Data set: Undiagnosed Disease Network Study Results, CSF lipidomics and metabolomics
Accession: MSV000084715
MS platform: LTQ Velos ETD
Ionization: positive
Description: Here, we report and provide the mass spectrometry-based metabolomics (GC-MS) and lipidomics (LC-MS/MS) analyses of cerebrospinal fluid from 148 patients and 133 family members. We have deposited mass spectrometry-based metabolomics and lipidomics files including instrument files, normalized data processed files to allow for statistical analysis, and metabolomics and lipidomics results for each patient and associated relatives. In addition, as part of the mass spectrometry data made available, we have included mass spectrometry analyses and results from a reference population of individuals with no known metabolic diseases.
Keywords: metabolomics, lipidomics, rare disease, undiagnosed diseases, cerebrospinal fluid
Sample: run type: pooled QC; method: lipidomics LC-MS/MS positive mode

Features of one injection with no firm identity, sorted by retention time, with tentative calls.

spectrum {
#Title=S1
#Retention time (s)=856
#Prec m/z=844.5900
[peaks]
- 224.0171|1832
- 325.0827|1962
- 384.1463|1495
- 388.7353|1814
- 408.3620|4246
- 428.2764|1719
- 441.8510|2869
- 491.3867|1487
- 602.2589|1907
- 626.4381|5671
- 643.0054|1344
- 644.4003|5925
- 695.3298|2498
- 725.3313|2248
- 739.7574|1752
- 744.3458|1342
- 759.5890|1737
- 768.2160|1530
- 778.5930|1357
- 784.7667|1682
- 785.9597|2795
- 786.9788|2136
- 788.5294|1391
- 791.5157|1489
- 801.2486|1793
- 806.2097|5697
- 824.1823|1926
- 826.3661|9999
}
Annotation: Ion formula probably C49H83NO8P+. A better scan would help confirm this.

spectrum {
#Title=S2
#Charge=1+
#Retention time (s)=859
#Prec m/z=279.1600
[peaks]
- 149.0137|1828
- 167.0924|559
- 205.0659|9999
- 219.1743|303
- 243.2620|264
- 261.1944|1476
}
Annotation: The ion is C16H23O4+. A better scan would help confirm this. Some main peaks are unassigned, so the spectrum may be mixed.

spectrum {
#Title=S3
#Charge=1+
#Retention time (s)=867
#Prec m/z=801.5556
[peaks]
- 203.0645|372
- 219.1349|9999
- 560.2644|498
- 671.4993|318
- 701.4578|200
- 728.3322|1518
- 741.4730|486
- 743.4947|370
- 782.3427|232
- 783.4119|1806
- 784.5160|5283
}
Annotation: Ion C48H73N4O6+, likely [M+NH4]+ of C48H69N3O6; structure open. Likely class: Benzene and substituted derivatives. This ion alone may not settle the call.
Peak formulas, by exact mass: m/z 219.1349 C9H19N2O4+

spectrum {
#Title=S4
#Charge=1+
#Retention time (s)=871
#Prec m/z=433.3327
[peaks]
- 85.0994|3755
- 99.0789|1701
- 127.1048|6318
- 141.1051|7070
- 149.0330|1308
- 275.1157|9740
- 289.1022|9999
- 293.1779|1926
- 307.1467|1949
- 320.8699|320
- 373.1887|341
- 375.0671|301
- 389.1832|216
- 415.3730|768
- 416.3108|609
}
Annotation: Ion formula probably C27H45O4+. A better scan would help confirm this. Some main peaks are unassigned, so the spectrum may be mixed.

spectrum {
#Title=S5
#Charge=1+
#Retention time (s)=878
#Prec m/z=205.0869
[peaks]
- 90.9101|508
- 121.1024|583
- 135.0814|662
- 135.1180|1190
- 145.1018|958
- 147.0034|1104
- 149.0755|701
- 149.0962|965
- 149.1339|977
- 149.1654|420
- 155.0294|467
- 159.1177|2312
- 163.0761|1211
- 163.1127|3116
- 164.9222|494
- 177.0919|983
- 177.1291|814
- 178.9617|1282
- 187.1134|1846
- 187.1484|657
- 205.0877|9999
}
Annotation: Ion formula probably C12H13O3+. A better scan would help confirm this.

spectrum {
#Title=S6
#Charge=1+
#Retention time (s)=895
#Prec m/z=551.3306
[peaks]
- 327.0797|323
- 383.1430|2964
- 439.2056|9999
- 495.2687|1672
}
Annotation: Tentatively bis(2,4-ditert-butylphenyl) phenyl phosphate, CC(C)(C)c1ccc(OP(=O)(Oc2ccccc2)Oc2ccc(C(C)(C)C)cc2C(C)(C)C)c(C(C)(C)C)c1 (C34H47O4P, [M+H]+). Likely class: Organic phosphoric acids and derivatives.
Peak formulas, by exact mass: m/z 383.1430 C22H24O4P+; m/z 439.2056 C26H32O4P+; m/z 495.2687 C30H40O4P+ (C4H8 lost)
Chance of each structure for C34H47O4P [M+H]+: bis(2,4-ditert-butylphenyl) phenyl phosphate, CC(C)(C)c1ccc(OP(=O)(Oc2ccccc2)Oc2ccc(C(C)(C)C)cc2C(C)(C)C)c(C(C)(C)C)c1: 55%; not listed: 45%

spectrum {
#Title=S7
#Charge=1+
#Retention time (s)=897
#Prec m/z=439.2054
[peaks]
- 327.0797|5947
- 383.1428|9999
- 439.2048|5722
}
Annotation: Ion C26H32O4P+, likely [M+H]+ of C26H31O4P; structure open.
Peak formulas, by exact mass: m/z 327.0797 C18H16O4P+; m/z 383.1428 C22H24O4P+ (C4H8 lost); m/z 439.2048 C26H32O4P+ precursor
Chance of each structure for C26H31O4P [M+H]+: bis(4-tert-butylphenyl) phenyl phosphate, CC(C)(C)c1ccc(OP(=O)(Oc2ccccc2)Oc2ccc(C(C)(C)C)cc2)cc1: 30%; bis(2-tert-butylphenyl) phenyl phosphate, CC(C)(C)c1ccccc1OP(=O)(Oc1ccccc1)Oc1ccccc1C(C)(C)C: 12%; (2,4-ditert-butylphenyl) diphenyl phosphate, CC(C)(C)c1ccc(OP(=O)(Oc2ccccc2)Oc2ccccc2)c(C(C)(C)C)c1: 3%; not listed: 55%

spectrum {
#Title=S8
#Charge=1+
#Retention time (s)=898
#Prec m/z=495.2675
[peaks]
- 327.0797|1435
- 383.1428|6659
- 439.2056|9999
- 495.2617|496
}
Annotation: Tentatively tris(4-tert-butylphenyl) phosphate, CC(C)(C)c1ccc(OP(=O)(Oc2ccc(C(C)(C)C)cc2)Oc2ccc(C(C)(C)C)cc2)cc1 (C30H39O4P, [M+H]+). Likely class: Organic phosphoric acids and derivatives.
Peak formulas, by exact mass: m/z 327.0797 C18H16O4P+; m/z 383.1428 C22H24O4P+; m/z 439.2056 C26H32O4P+ (C4H8 lost)
Chance of each structure for C30H39O4P [M+H]+: tris(4-tert-butylphenyl) phosphate, CC(C)(C)c1ccc(OP(=O)(Oc2ccc(C(C)(C)C)cc2)Oc2ccc(C(C)(C)C)cc2)cc1: 53%; Tris(tert-butylphenyl) phosphate, CC(C)(C)c1ccccc1OP(=O)(Oc1ccccc1C(C)(C)C)Oc1ccccc1C(C)(C)C: 9%; tris[4-(2-methylpropyl)phenyl] phosphate, CC(C)Cc1ccc(OP(=O)(Oc2ccc(CC(C)C)cc2)Oc2ccc(CC(C)C)cc2)cc1: 6%; not listed: 32%

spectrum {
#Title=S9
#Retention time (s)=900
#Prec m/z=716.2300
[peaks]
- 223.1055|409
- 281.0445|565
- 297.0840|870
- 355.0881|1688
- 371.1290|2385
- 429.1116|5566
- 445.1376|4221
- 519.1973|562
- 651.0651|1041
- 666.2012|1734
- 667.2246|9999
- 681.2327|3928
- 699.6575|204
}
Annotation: Reads as siloxane background ion. A better scan would help confirm this.

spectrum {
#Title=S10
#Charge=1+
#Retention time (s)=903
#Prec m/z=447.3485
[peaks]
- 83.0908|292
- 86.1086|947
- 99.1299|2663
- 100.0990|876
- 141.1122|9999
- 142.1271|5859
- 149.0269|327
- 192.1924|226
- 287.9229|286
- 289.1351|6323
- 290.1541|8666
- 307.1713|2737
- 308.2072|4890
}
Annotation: Ion formula probably C28H47O4+. A better scan would help confirm this. Some main peaks are unassigned, so the spectrum may be mixed.

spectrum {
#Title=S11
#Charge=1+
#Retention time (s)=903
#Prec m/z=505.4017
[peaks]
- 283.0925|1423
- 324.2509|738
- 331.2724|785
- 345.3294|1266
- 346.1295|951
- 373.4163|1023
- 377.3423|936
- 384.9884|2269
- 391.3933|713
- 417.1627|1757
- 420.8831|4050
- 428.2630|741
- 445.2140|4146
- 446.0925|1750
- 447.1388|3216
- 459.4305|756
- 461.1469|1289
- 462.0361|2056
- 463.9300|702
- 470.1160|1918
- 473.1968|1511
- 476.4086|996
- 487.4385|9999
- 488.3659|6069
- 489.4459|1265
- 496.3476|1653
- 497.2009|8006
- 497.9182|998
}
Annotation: Ion formula probably C30H53N2O4+. A better scan would help confirm this. Some main peaks are unassigned, so the spectrum may be mixed.

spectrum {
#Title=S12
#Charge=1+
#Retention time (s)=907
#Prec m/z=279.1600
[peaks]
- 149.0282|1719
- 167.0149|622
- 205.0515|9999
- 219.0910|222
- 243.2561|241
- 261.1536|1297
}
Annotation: The ion is C16H23O4+. A better scan would help confirm this. Some main peaks are unassigned, so the spectrum may be mixed.

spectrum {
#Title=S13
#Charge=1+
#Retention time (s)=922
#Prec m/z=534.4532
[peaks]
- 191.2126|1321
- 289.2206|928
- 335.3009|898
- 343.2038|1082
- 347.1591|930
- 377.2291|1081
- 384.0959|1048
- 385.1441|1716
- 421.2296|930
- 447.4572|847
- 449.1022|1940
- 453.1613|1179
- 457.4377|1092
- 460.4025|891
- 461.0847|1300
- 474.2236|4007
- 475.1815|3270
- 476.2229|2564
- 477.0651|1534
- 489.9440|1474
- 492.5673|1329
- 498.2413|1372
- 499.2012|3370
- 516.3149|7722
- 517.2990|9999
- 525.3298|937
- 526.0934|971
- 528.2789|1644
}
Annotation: Ion formula probably C33H60NO4+. A better scan would help confirm this. Some main peaks are unassigned, so the spectrum may be mixed.

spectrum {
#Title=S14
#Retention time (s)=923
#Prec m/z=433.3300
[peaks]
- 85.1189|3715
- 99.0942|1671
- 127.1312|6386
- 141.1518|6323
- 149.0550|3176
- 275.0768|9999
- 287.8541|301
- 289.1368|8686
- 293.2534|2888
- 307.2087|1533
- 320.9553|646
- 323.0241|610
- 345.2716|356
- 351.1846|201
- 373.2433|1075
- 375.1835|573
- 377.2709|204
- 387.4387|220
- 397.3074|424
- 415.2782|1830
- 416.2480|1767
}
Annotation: Ion formula probably C27H45O4+. A better scan would help confirm this. Some main peaks are unassigned, so the spectrum may be mixed.

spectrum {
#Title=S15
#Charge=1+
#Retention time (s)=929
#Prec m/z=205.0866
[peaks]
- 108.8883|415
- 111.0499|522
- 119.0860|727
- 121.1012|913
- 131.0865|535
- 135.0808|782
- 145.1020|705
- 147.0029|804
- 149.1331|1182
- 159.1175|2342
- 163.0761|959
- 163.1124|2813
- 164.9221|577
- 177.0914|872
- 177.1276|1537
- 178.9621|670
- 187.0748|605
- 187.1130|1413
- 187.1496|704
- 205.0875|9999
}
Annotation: Ion formula probably C12H13O3+. A better scan would help confirm this.
